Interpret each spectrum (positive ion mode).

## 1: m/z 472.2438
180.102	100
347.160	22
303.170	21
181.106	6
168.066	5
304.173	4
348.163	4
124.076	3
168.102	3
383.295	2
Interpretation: Ion formula probably C25H34N3O6+. A better scan would help confirm this. Elutes at 3.4 min.

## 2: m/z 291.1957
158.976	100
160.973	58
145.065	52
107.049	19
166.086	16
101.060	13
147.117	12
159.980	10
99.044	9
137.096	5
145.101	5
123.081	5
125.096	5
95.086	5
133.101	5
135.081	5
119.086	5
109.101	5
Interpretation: Ion C18H27O3+, likely [M+H]+ of C18H26O3; structure open. Much of the strong signal is not assigned to this ion. Elutes at 3.5 min.

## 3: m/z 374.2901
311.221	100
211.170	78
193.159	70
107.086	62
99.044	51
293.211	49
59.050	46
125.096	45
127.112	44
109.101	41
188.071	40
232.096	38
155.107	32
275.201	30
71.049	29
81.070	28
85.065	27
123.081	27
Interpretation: Composition C20H40NO5+; not identified further. A better scan would help confirm this. Elutes at 3.5 min.

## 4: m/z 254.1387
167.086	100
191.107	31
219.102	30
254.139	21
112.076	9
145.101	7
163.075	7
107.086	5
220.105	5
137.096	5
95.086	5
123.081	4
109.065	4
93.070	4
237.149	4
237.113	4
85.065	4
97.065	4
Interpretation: Composition C13H20NO4+; not identified further. Elutes at 3.5 min.

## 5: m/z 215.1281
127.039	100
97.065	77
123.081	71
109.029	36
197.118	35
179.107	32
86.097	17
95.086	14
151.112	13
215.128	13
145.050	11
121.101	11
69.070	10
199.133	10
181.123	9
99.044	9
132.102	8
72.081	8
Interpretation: Neutral losses: H2O to 197.118, 2 H2O to 179.107, CH2O2 + H2O to 151.112, C6H10O4 to 69.070. By mass alone: 127.039 C6H7O3+, 123.081 C8H11O+, 97.065 C6H9O+. Elutes at 3.5 min.

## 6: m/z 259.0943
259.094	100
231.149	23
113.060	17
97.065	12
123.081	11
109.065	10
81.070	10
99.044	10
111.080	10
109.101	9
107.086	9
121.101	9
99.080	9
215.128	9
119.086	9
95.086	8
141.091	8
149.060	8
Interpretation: Ion C13H16NaO4+, likely [M+Na]+ of C13H16O4; structure open. A better scan would help confirm this. Elutes at 3.5 min.

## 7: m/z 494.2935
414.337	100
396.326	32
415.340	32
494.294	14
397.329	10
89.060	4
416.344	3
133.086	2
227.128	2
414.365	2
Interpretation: Ion C27H44NO5S+, likely [M+H]+ of C27H43NO5S; structure open. Elutes at 3.5 min.

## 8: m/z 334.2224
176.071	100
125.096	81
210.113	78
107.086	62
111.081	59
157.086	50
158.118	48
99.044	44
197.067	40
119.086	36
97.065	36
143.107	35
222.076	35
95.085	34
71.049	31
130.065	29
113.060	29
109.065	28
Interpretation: Composition C16H32NO6+; not identified further. A better scan would help confirm this. Elutes at 3.5 min.
